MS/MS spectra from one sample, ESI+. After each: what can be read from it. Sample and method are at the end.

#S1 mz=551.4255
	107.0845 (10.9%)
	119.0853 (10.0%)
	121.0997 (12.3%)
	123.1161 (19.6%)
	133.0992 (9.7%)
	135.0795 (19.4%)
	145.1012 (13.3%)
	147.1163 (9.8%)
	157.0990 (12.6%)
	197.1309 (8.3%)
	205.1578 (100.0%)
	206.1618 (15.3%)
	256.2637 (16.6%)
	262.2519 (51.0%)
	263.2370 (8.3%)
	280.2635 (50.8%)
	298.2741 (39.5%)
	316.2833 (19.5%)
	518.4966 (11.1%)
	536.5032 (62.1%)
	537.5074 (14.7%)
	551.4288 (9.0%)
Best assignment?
Low-mass fragments fit 147.1163 C11H15+, 145.1012 C11H13+, 123.1161 C9H15+, 119.0853 C9H11+. No formula scored well. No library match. Retention 638 s.

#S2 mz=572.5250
	95.0845 (13.7%) = C7H11+
	109.1005 (19.6%) = C8H13+
	119.0853 (20.7%) = C9H11+
	121.1009 (17.4%) = C9H13+
	123.1162 (22.9%) = C9H15+
	133.1001 (25.0%) = C10H13+
	143.0849 (13.2%) = C11H11+
	145.1013 (36.6%) = C11H13+
	147.1165 (20.7%) = C11H15+
	157.1012 (22.6%) = C12H13+
	159.1166 (25.4%) = C12H15+
	169.1004 (13.8%) = C13H13+
	171.1162 (17.5%) = C13H15+
	183.1185 (18.9%)
	264.2679 (51.9%) = C18H34N+
	265.2547 (17.5%)
	282.2801 (100.0%)
	283.2832 (21.9%)
	300.2918 (56.0%)
	536.5056 (14.7%)
	554.5163 (54.1%)
	555.5196 (22.4%)
Identity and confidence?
Tentative composition C34H70NO5+. Estimated probability 0.80. Retention 639 s.

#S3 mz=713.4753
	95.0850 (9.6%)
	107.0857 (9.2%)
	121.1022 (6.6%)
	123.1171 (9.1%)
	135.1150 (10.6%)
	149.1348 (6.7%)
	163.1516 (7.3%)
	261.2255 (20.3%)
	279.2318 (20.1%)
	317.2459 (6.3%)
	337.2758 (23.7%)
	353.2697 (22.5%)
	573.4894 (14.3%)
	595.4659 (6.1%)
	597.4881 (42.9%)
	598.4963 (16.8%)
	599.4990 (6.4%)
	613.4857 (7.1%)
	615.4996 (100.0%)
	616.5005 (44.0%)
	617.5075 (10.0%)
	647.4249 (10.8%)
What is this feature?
Tentative composition C37H71NaO9P+. This ion alone may not settle the call. Retention 633 s.

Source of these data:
Source given for the study: food metagenome
MS platform: maXis
Extract: ethanol
Material: Carrot_juice
Method: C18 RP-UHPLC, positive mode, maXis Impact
Dataset: GFOP - Food - Plate8 normalLQ
